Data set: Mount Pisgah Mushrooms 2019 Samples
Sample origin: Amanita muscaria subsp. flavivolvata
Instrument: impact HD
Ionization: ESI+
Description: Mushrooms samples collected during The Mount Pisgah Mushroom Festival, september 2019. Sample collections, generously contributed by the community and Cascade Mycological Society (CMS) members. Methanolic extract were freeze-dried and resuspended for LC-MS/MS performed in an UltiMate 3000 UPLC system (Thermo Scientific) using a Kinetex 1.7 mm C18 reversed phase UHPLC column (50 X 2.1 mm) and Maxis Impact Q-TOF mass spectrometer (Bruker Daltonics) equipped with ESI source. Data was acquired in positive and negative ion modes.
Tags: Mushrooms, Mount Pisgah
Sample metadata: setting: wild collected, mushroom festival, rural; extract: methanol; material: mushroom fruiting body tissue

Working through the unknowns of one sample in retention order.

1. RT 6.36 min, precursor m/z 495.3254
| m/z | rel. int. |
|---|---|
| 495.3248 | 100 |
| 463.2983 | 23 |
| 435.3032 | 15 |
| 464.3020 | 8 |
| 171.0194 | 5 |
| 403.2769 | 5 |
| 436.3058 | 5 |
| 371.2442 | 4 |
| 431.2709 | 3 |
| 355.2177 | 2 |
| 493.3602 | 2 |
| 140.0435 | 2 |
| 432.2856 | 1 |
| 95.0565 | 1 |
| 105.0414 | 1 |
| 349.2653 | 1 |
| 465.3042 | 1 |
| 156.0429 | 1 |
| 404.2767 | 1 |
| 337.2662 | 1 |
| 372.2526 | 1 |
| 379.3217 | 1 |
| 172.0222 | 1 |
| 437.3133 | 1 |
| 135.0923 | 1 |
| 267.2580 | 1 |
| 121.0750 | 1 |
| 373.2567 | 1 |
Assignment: Neutral losses: CH4O to 463.2983, C2H4O2 to 435.3032. No formula scored well. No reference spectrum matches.

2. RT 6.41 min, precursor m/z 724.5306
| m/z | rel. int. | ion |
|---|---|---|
| 599.5027 | 100 | C39H67O4+ (loss of C2H8NO3P) |
| 600.5063 | 48 |  |
| 263.2229 | 11 | C14H31O4+ |
| 601.5090 | 11 |  |
| 337.2635 | 10 |  |
| 182.0372 | 7 |  |
| 95.0555 | 5 |  |
| 123.0899 | 4 |  |
| 81.0379 | 4 |  |
| 109.0725 | 4 |  |
| 444.2821 | 4 |  |
| 245.2111 | 3 |  |
| 338.2677 | 3 |  |
| 137.1074 | 2 |  |
| 161.1093 | 2 |  |
| 121.0741 | 2 |  |
| 149.1088 | 2 |  |
Assignment: Tentative composition C41H75NO7P+. (p = 0.78)

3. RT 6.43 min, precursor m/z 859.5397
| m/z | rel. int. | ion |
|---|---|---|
| 599.5023 | 100 | C39H67O4+ |
| 600.5054 | 51 |  |
| 184.0527 | 15 | C12H8O2+• |
| 263.2224 | 9 | C14H31O4+ |
| 601.5112 | 9 |  |
| 463.2988 | 7 |  |
| 421.2842 | 6 |  |
| 337.2629 | 6 |  |
| 95.0563 | 4 |  |
| 465.3119 | 3 |  |
| 123.0907 | 3 |  |
| 264.0128 | 3 |  |
| 175.1267 | 2 |  |
| 423.2613 | 2 |  |
| 464.3066 | 2 |  |
| 602.5129 | 2 |  |
| 319.2553 | 2 |  |
| 264.2282 | 2 |  |
| 283.0061 | 2 |  |
Assignment: Tentative composition C45H80O13P+. This scan alone may not settle the call. (p = 0.69)

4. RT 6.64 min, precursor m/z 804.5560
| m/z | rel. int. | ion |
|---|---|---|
| 804.5557 | 100 | C44H80NNaO8P+ (precursor) |
| 621.4860 | 90 |  |
| 146.9580 | 83 |  |
| 745.4811 | 67 | C41H71NaO8P+ (loss of C3H9N) |
| 622.4899 | 41 |  |
| 746.4852 | 32 |  |
| 599.5034 | 29 |  |
| 600.5075 | 12 |  |
| 623.4937 | 9 |  |
| 86.0654 | 8 |  |
| 747.4893 | 8 |  |
| 465.2335 | 7 |  |
| 184.0534 | 4 |  |
| 263.2232 | 4 |  |
| 601.5108 | 3 |  |
| 164.9704 | 3 |  |
| 147.9612 | 2 |  |
| 502.3270 | 2 |  |
| 466.2374 | 2 |  |
| 524.3093 | 2 |  |
Assignment: Tentative composition C44H80NNaO8P+. This scan alone may not settle the call. (p = 0.59)

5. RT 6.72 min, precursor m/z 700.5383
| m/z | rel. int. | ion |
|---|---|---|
| 276.2555 | 100 |  |
| 262.2386 | 64 | C14H32NO3+ |
| 502.4593 | 38 |  |
| 520.4698 | 23 | C33H62NO3+ (loss of C6H12O6) |
| 277.2582 | 22 |  |
| 259.2279 | 18 | C15H31O3+ |
| 244.2115 | 17 |  |
| 503.4615 | 14 |  |
| 340.2750 | 13 | C24H36O+• |
| 263.2412 | 13 |  |
| 245.2124 | 12 | C14H29O3+ |
| 504.4722 | 12 |  |
| 294.2675 | 11 |  |
| 682.5276 | 11 | C39H72NO8+ (loss of H2O) |
| 521.4734 | 10 |  |
| 258.2287 | 10 |  |
| 354.2910 | 8 |  |
| 280.2508 | 7 |  |
| 683.5302 | 6 |  |
| 310.2641 | 5 |  |
| 490.4596 | 4 | C32H60NO2+ |
| 147.0925 | 4 |  |
| 247.2262 | 4 |  |
| 282.2302 | 4 |  |
| 260.2309 | 4 |  |
| 264.2517 | 4 |  |
| 322.2635 | 4 |  |
| 324.2804 | 4 |  |
Assignment: Tentative composition C39H74NO9+. (p = 0.68)

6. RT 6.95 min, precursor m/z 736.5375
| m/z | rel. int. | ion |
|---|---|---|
| 601.5178 | 100 |  |
| 736.5331 | 53 | C40H75NNaO9+ (precursor) |
| 597.4862 | 20 |  |
| 163.9867 | 15 |  |
| 599.4987 | 13 | C37H68NaO4+ (loss of C3H7NO5) |
| 575.5004 | 12 |  |
| 306.2674 | 8 |  |
| 619.4716 | 7 |  |
| 265.2398 | 7 |  |
| 263.2226 | 7 | C14H31O4+ |
| 598.4907 | 6 |  |
| 695.4664 | 6 |  |
| 120.9397 | 5 |  |
| 576.5042 | 5 |  |
| 135.0905 | 5 |  |
| 121.0752 | 5 |  |
| 118.0233 | 5 |  |
| 123.0901 | 5 |  |
| 109.0733 | 4 |  |
| 717.4478 | 4 |  |
| 337.2653 | 4 |  |
| 474.3791 | 4 | C26H52NO6+ |
| 600.5018 | 4 |  |
| 696.4636 | 4 |  |
| 81.0377 | 4 |  |
| 247.2259 | 3 |  |
| 308.2838 | 3 |  |
| 620.4777 | 3 |  |
Assignment: Tentatively the lipid HexCer 34:2;O3 (C40H75NO9, [M+Na]+). Another ion of the same compound would help confirm this. (p = 0.63)

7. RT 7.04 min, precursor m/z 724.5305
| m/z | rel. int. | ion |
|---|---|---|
| 599.5031 | 100 | C39H67O4+ (loss of C2H8NO3P) |
| 600.5073 | 40 |  |
| 601.5106 | 16 |  |
| 724.5352 | 16 | C41H75NO7P+ (precursor) |
| 685.4315 | 13 |  |
| 263.2234 | 12 | C17H29NO+• |
| 337.2614 | 10 |  |
| 184.0518 | 9 |  |
| 722.6063 | 9 |  |
| 722.5176 | 7 |  |
| 722.4761 | 7 |  |
| 686.4407 | 7 |  |
| 147.0920 | 6 |  |
| 123.0909 | 6 |  |
| 120.9389 | 6 |  |
| 721.5120 | 5 |  |
| 444.2783 | 5 |  |
| 551.3303 | 5 |  |
| 109.0745 | 5 |  |
| 603.5414 | 5 |  |
| 623.5018 | 4 |  |
| 79.0195 | 4 |  |
| 95.0542 | 4 |  |
| 644.5568 | 4 |  |
| 495.2758 | 4 |  |
| 721.4354 | 3 |  |
| 81.0363 | 3 |  |
| 602.5135 | 3 |  |
Assignment: Tentative composition C41H75NO7P+. (p = 0.78)

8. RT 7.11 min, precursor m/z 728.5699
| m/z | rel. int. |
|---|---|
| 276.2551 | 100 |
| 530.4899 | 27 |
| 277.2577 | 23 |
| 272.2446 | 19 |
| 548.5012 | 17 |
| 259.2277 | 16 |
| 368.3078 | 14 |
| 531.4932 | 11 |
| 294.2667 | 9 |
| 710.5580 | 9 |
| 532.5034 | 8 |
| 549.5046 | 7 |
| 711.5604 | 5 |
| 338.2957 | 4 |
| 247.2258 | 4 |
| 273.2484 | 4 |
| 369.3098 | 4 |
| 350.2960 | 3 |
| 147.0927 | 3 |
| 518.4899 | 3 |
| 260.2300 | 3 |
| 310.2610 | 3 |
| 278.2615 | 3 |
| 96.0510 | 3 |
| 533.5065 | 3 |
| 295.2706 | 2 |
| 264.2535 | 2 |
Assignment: Tentative composition C41H78NO9+. This scan alone may not settle the call.

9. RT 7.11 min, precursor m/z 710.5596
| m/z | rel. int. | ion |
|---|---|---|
| 276.2548 | 100 | C15H34NO3+ |
| 530.4896 | 23 |  |
| 277.2556 | 20 |  |
| 259.2269 | 14 | C15H31O3+ |
| 272.2456 | 13 |  |
| 294.2680 | 9 |  |
| 368.3069 | 8 |  |
| 531.4927 | 8 |  |
| 532.5027 | 8 |  |
| 710.5624 | 8 | C41H76NO8+ (precursor) |
| 551.3312 | 7 |  |
| 607.3997 | 6 |  |
| 338.2972 | 6 |  |
| 548.5031 | 6 | C35H66NO3+ (loss of C6H10O5) |
| 575.5002 | 6 | C37H67O4+ (loss of C4H9NO4) |
| 495.2643 | 6 |  |
| 247.2266 | 5 | C14H31O3+ |
| 663.4562 | 5 |  |
| 161.1113 | 5 |  |
| 369.3103 | 4 |  |
| 273.2439 | 4 |  |
| 643.5238 | 4 |  |
| 135.0918 | 3 |  |
| 350.2968 | 3 |  |
| 533.5131 | 3 |  |
| 147.0926 | 3 |  |
| 133.0760 | 3 |  |
| 613.4756 | 3 |  |
Assignment: Likely the lipid HexCer 35:3;O2 (C41H75NO8, [M+H]+). This scan alone may not settle the call. (p = 0.74)

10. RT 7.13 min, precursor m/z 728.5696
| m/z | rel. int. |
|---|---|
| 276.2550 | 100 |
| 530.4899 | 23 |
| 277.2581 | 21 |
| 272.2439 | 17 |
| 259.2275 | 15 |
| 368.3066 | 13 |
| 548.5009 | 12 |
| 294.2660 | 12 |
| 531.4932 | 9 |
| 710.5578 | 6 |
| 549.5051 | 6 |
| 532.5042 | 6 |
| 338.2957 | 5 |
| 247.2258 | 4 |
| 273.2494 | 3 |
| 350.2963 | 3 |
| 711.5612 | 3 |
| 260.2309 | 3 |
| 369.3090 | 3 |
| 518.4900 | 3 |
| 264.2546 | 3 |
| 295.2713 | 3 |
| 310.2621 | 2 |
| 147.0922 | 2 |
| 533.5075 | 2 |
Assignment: Tentative composition C41H78NO9+. This scan alone may not settle the call.

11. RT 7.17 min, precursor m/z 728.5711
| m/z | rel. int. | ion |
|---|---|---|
| 276.2545 | 100 | C15H34NO3+ |
| 530.4904 | 37 |  |
| 184.0538 | 31 |  |
| 685.4395 | 29 |  |
| 277.2578 | 23 |  |
| 600.5049 | 22 |  |
| 272.2433 | 22 |  |
| 259.2272 | 20 | C15H31O3+ |
| 548.5029 | 19 | C35H66NO3+ (loss of C6H12O6) |
| 575.5056 | 18 |  |
| 531.4924 | 15 |  |
| 294.2715 | 15 |  |
| 368.3094 | 14 |  |
| 549.5050 | 13 | C39H65O+ (loss of C2H13NO8) |
| 631.5762 | 12 |  |
| 710.5518 | 12 |  |
| 686.4441 | 11 |  |
| 247.2277 | 10 | C14H31O3+ |
| 310.2620 | 9 |  |
| 133.0752 | 8 |  |
| 532.5027 | 7 |  |
| 601.5087 | 7 |  |
| 260.2335 | 7 |  |
| 338.2936 | 6 |  |
| 105.0409 | 6 |  |
| 109.0732 | 6 |  |
| 603.5365 | 5 | C39H71O4+ (loss of C2H7NO5) |
| 86.0657 | 5 |  |
Assignment: Likely formula C41H77NO9 ([M+H]+, ion C41H78NO9+). This scan alone may not settle the call. (p = 0.71)

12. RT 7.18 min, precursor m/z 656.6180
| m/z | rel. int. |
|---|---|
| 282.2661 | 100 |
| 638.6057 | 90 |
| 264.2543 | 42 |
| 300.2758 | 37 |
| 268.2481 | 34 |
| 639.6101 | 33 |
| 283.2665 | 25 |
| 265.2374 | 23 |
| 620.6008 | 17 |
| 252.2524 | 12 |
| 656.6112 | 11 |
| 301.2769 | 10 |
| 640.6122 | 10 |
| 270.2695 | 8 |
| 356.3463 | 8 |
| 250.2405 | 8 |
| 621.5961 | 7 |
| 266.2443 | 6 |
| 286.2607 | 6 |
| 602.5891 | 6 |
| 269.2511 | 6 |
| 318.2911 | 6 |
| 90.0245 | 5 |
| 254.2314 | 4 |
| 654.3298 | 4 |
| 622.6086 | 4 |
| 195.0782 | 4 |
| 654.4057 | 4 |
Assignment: Tentative composition C40H82NO5+. Much of the strong signal is not assigned to this ion.

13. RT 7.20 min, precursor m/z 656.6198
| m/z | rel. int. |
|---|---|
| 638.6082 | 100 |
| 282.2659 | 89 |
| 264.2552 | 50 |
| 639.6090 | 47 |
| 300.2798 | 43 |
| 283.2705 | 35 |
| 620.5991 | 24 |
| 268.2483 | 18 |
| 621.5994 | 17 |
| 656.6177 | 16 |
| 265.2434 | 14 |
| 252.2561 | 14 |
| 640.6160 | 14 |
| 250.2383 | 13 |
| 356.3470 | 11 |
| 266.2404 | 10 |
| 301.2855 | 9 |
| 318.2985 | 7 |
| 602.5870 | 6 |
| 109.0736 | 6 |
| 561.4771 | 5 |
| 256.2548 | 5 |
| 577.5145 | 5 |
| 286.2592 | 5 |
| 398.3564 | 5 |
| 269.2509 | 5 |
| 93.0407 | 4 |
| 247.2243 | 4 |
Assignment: Likely the lipid Cer 40:0;O4 (C40H81NO5, [M+H]+). Much of the strong signal is not assigned to this ion.

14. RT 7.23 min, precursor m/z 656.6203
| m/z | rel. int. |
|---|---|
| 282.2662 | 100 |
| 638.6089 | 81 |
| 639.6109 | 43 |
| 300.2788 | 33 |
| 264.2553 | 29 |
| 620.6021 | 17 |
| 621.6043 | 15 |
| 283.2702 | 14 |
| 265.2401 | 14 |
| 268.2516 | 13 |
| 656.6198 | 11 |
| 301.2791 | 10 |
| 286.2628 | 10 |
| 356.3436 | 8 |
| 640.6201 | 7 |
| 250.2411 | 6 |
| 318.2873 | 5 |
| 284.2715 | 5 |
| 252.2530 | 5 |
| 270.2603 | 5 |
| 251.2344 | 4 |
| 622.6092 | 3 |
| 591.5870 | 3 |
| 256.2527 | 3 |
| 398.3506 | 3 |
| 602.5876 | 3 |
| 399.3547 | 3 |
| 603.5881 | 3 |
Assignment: Tentative composition C40H82NO5+.

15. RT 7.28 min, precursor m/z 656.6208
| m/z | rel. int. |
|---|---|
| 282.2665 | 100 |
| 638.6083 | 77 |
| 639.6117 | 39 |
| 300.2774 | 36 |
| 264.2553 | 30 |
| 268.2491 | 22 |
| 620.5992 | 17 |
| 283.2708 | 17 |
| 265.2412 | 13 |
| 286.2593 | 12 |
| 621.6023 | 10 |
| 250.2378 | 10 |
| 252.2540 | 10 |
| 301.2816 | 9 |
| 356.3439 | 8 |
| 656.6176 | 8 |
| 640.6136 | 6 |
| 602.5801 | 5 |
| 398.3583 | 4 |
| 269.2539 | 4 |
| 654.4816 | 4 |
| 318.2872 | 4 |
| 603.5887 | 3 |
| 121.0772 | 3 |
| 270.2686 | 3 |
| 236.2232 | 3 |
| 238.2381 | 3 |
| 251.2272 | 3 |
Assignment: Tentative composition C40H82NO5+. Much of the strong signal is not assigned to this ion.

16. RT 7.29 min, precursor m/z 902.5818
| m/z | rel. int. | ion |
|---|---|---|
| 599.5031 | 100 | C39H67O4+ |
| 600.5050 | 50 |  |
| 305.9665 | 35 |  |
| 601.5103 | 10 |  |
| 818.5323 | 6 | C46H77NO9P+ (loss of CH8O4) |
| 220.0190 | 6 |  |
| 902.5782 | 5 | C47H85NO13P+ (precursor) |
| 306.9709 | 4 |  |
| 268.0435 | 4 | C4H15NO10P+ |
| 95.0586 | 4 |  |
| 188.0725 | 4 |  |
| 104.0806 | 4 |  |
| 184.0546 | 4 |  |
| 643.5287 | 4 |  |
| 866.5587 | 3 |  |
| 263.2204 | 3 |  |
| 152.0448 | 3 |  |
| 286.0587 | 3 |  |
| 304.0697 | 3 |  |
| 603.5439 | 2 |  |
| 81.0387 | 2 |  |
| 163.1264 | 2 |  |
| 149.1114 | 2 |  |
| 899.5974 | 2 |  |
| 900.7700 | 2 |  |
| 819.5319 | 2 |  |
| 107.0474 | 2 |  |
| 602.5179 | 2 |  |
Assignment: Tentative composition C47H85NO13P+. The call may need more than this one scan. (p = 0.53)

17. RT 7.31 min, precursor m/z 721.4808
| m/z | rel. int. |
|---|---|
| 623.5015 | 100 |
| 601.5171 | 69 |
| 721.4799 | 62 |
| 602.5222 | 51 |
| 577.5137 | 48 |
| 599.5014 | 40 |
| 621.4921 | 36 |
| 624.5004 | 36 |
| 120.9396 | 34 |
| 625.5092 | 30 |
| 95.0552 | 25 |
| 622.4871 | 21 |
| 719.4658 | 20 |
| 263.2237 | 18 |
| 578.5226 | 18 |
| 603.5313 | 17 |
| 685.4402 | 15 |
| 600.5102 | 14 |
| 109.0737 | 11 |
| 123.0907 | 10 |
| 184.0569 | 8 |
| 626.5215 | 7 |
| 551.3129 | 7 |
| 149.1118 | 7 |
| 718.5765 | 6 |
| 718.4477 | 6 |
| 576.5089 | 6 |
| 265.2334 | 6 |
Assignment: Tentative composition C39H71NaO8P+.

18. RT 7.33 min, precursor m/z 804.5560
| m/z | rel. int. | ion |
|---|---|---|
| 804.5554 | 100 | C44H80NNaO8P+ (precursor) |
| 146.9579 | 95 |  |
| 621.4858 | 85 |  |
| 745.4802 | 65 | C41H71NaO8P+ (loss of C3H9N) |
| 622.4893 | 36 |  |
| 599.5040 | 30 |  |
| 746.4839 | 28 |  |
| 600.5059 | 13 |  |
| 623.4962 | 12 |  |
| 86.0649 | 11 |  |
| 207.9806 | 8 |  |
| 747.4885 | 8 |  |
| 601.5120 | 7 |  |
| 184.0524 | 6 |  |
| 465.2337 | 6 |  |
| 263.2237 | 4 |  |
| 164.9710 | 4 |  |
| 624.4990 | 3 |  |
| 502.3243 | 2 |  |
| 109.0726 | 2 |  |
| 717.4402 | 2 |  |
| 524.3139 | 2 |  |
| 123.0922 | 2 |  |
| 466.2386 | 2 |  |
| 602.5150 | 2 |  |
Assignment: Tentative composition C44H80NNaO8P+. This scan alone may not settle the call. (p = 0.66)

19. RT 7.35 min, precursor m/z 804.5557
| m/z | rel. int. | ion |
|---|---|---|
| 146.9578 | 100 |  |
| 621.4863 | 95 |  |
| 804.5557 | 94 | C44H80NNaO8P+ (precursor) |
| 745.4803 | 68 | C41H71NaO8P+ (loss of C3H9N) |
| 622.4900 | 42 |  |
| 746.4841 | 31 |  |
| 599.5027 | 28 |  |
| 623.4934 | 13 |  |
| 600.5065 | 12 |  |
| 747.4907 | 10 | C41H73NaO8P+ (loss of C3H7N) |
| 207.9797 | 9 |  |
| 86.0652 | 9 |  |
| 465.2335 | 9 |  |
| 601.5150 | 5 | C37H70NaO4+ |
| 164.9704 | 4 | C5H3NaO3P+ |
| 263.2205 | 4 | C14H31O4+ |
| 147.9611 | 4 |  |
| 624.5017 | 4 |  |
| 502.3260 | 3 |  |
| 717.4443 | 3 |  |
| 184.0544 | 3 |  |
| 575.5042 | 3 |  |
| 81.0376 | 3 |  |
| 524.3110 | 2 |  |
| 109.0728 | 2 |  |
| 132.0759 | 2 |  |
| 466.2357 | 2 |  |
Assignment: Tentative composition C44H80NNaO8P+. This scan alone may not settle the call. (p = 0.70)
